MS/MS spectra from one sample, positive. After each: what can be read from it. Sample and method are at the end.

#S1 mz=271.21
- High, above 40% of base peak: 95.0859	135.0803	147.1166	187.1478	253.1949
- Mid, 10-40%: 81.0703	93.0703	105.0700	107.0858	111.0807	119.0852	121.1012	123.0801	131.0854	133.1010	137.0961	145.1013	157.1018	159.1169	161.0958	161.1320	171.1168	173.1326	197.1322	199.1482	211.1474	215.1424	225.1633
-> Low-mass fragments fit 111.0807 C7H11O+, 95.0859 C7H11+, 81.0703 C6H9+. Retention 215 s.

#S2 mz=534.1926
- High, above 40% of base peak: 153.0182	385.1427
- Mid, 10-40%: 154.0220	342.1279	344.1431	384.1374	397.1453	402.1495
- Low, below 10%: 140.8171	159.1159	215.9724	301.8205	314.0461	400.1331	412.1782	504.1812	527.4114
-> Unknown. Retention 216 s.

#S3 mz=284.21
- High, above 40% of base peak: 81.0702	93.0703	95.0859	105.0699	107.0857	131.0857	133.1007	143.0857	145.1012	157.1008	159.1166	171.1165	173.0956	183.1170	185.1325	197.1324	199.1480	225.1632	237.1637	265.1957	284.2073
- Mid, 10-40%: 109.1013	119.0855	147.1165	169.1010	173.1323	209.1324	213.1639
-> Low-mass fragments fit 171.1165 C13H15+, 169.1010 C13H13+, 157.1008 C12H13+, 131.0857 C10H11+, 119.0855 C9H11+, 109.1013 C8H13+, 107.0857 C8H11+, 105.0699 C8H9+, 95.0859 C7H11+, 93.0703 C7H9+, 81.0702 C6H9+. Retention 216 s.

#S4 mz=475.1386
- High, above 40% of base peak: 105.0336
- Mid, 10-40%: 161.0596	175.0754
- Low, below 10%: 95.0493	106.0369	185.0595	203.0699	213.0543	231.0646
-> No confident match or formula. Retention 233 s.

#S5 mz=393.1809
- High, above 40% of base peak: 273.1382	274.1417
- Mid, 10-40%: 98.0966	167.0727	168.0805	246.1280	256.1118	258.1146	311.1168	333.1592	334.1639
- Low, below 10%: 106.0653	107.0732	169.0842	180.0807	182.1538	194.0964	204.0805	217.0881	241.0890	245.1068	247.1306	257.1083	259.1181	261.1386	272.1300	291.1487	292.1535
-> Low-mass fragments fit 106.0653 C7H8N+, 98.0966 C6H12N+. Retention 233 s.

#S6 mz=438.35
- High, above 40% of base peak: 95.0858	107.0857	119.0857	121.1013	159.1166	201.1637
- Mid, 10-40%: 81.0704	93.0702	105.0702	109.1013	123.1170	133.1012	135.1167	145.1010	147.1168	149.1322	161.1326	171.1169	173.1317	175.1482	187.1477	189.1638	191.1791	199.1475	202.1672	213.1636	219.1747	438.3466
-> Low-mass fragments fit 171.1169 C13H15+, 119.0857 C9H11+, 109.1013 C8H13+, 107.0857 C8H11+, 105.0702 C8H9+, 95.0858 C7H11+, 93.0702 C7H9+, 81.0704 C6H9+. Retention 245 s.

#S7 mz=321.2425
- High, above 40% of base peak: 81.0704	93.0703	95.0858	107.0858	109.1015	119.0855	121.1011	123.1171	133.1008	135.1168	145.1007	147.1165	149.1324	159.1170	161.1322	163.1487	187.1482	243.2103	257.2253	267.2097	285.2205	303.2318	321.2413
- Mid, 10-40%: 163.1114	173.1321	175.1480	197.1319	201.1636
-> Low-mass fragments fit 163.1487 C12H19+, 119.0855 C9H11+, 109.1015 C8H13+, 107.0858 C8H11+, 95.0858 C7H11+, 93.0703 C7H9+, 81.0704 C6H9+. Retention 260 s.

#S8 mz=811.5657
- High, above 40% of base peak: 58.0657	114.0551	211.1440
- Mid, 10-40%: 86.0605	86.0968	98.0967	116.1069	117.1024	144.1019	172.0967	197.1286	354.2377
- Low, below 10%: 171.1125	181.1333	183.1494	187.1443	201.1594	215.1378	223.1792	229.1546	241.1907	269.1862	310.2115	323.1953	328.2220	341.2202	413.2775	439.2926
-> Low-mass fragments fit 172.0967 C8H14NO3+, 144.1019 C7H14NO2+, 117.1024 C5H13N2O+, 116.1069 C6H14NO+, 114.0551 C5H8NO2+, 98.0967 C6H12N+, 86.0968 C5H12N+, 86.0605 C4H8NO+, 58.0657 C3H8N+. Retention 263 s.

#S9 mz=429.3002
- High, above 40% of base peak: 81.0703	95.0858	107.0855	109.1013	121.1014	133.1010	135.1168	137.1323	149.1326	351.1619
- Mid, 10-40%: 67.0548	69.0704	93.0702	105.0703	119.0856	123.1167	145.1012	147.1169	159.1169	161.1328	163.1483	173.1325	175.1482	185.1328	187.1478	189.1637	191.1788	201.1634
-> Low-mass fragments fit 163.1483 C12H19+, 137.1323 C10H17+, 119.0856 C9H11+, 109.1013 C8H13+, 107.0855 C8H11+, 105.0703 C8H9+, 95.0858 C7H11+, 93.0702 C7H9+, 81.0703 C6H9+, 69.0704 C5H9+, 67.0548 C5H7+. Retention 265 s.

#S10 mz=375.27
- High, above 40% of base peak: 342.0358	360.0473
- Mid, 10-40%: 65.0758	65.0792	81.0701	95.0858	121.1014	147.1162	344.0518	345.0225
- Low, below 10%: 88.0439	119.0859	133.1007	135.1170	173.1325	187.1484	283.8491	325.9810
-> Low-mass fragments fit 119.0859 C9H11+, 95.0858 C7H11+, 81.0701 C6H9+. Retention 266 s.

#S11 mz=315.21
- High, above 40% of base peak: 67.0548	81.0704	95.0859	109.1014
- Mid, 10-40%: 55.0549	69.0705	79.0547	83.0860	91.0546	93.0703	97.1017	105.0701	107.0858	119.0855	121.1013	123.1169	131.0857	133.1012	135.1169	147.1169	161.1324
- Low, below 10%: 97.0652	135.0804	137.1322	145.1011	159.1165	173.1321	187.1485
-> Low-mass fragments fit 137.1322 C10H17+, 131.0857 C10H11+, 119.0855 C9H11+, 109.1014 C8H13+, 107.0858 C8H11+, 105.0701 C8H9+, 97.1017 C7H13+, 97.0652 C6H9O+, 95.0859 C7H11+, 93.0703 C7H9+, 91.0546 C7H7+, 83.0860 C6H11+, 81.0704 C6H9+, 79.0547 C6H7+, 69.0705 C5H9+, 67.0548 C5H7+. Retention 269 s.

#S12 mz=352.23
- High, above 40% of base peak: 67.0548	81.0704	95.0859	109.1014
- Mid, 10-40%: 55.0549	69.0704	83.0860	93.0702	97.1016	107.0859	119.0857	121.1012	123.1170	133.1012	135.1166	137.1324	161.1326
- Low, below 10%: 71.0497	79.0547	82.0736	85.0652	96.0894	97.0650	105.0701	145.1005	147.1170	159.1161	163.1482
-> Low-mass fragments fit 137.1324 C10H17+, 119.0857 C9H11+, 109.1014 C8H13+, 107.0859 C8H11+, 105.0701 C8H9+, 97.1016 C7H13+, 95.0859 C7H11+, 93.0702 C7H9+, 85.0652 C5H9O+, 83.0860 C6H11+, 81.0704 C6H9+, 79.0547 C6H7+, 71.0497 C4H7O+, 69.0704 C5H9+, 67.0548 C5H7+, 55.0549 C4H7+. Retention 269 s.

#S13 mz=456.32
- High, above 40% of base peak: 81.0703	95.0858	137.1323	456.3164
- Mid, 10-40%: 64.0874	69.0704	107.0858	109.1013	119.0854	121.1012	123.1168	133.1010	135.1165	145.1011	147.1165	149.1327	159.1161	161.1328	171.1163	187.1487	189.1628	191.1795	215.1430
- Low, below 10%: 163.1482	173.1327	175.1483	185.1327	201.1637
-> Tentative composition C29H43O4+. What was isolated is the M+1 isotope of that ion. Retention 275 s.

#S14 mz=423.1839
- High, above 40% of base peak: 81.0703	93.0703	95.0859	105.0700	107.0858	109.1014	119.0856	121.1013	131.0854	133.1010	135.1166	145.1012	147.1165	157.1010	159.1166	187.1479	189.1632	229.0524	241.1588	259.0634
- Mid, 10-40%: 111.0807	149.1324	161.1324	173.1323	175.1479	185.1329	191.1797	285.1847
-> Low-mass fragments fit 157.1010 C12H13+, 131.0854 C10H11+, 119.0856 C9H11+, 111.0807 C7H11O+, 109.1014 C8H13+, 107.0858 C8H11+, 105.0700 C8H9+, 95.0859 C7H11+, 93.0703 C7H9+, 81.0703 C6H9+. Retention 276 s.

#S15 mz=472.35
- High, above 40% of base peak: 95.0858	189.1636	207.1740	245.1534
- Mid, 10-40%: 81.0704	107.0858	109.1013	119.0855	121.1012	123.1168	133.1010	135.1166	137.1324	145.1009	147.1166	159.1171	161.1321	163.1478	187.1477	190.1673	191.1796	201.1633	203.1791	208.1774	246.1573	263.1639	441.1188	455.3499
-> Likely formula C30H46O4 ([M+H]+, ion C30H47O4+). Likely class: Prenol lipids. What was isolated is the M+1 isotope of that ion. Retention 277 s.

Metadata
Sample origin: Euphorbiaceae
Mass spectrometer: Q-Exactive Plus
Preparation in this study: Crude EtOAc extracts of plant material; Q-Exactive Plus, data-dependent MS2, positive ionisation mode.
Extract: ethyl acetate
Method: Q-Exactive Plus, ddMS2, positive mode
Material: plant crude extract
Setting: New Caledonia
Data set: New Caledonian Euphorbiaceae part1
MassIVE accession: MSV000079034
